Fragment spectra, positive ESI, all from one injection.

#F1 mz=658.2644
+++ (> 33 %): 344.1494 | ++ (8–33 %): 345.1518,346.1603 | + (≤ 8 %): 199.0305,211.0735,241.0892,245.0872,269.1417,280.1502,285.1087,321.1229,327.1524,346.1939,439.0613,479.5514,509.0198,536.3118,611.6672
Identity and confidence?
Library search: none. Tentative formulas, best first: C37H40NO10+, score 0.10. Elutes at 2.2 min.

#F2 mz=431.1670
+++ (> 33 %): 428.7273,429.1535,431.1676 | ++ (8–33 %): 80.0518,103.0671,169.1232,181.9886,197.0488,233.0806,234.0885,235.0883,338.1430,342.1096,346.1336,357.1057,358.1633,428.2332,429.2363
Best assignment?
Best ion formula, uncertain: C21H28NaO8+. Elutes at 2.8 min.

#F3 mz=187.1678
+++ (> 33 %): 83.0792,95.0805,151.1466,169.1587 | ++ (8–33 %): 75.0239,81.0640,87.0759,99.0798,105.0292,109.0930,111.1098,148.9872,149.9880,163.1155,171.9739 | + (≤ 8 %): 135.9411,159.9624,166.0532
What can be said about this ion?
Best ion formula, uncertain: C11H23O2+. Some main peaks are unassigned, so the spectrum may be mixed. Elutes at 3.4 min.

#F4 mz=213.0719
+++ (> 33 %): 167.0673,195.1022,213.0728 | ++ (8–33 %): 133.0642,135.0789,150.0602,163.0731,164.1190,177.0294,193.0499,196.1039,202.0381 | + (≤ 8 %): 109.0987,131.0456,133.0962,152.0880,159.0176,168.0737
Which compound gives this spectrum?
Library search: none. No confident formula. Neutral losses: CH2O2 to 167.0673. Elutes at 2.5 min.

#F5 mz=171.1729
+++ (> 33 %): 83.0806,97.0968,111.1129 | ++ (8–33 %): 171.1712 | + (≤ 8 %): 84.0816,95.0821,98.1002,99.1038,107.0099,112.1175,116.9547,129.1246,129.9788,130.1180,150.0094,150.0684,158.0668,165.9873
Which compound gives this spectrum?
Ion C11H23O+, likely [M+H]+ of C11H22O; structure open. Some main peaks are unassigned, so the spectrum may be mixed. Elutes at 3.3 min.

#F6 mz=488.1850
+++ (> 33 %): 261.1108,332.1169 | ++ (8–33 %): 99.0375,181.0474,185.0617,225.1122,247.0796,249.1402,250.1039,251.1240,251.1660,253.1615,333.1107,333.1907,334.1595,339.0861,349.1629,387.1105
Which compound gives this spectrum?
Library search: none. Tentative formulas, best first: C24H30N3O6S+, score 0.08. Elutes at 3.4 min.

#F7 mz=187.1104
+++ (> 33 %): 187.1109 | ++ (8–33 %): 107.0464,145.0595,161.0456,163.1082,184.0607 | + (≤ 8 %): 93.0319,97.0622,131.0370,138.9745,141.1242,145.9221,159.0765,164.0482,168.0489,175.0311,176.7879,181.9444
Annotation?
Best ion formula, uncertain: C13H15O+. Possibly formed in the source. Elutes at 3.0 min.

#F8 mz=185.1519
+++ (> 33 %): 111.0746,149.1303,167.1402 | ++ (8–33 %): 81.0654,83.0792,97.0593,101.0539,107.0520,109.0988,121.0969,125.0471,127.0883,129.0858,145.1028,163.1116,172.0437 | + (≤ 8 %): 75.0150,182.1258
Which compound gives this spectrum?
Ion C11H21O2+, likely [M+H]+ of C11H20O2; structure open. Elutes at 3.3 min.

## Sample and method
Source: Homo sapiens
Mass spectrometer: maXis
Clinical group: healthy
Material: skin
Data set: DrugMetabolism
Repository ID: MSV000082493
